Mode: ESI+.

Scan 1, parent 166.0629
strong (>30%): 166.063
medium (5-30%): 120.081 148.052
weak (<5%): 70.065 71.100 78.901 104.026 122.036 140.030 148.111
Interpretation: Best ion formula, uncertain: C7H13KNO+. This ion alone may not settle the call. Elutes at 2.1 min.

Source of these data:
Source: Homo sapiens
Sample: method: LC-MS/MS positive, data-dependent MS2 setting IE1; material: serum (reference material SRM 909c)
Project: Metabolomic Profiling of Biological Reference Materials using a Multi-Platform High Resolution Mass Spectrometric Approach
Keywords: Metabolomics, Biofluid
Repository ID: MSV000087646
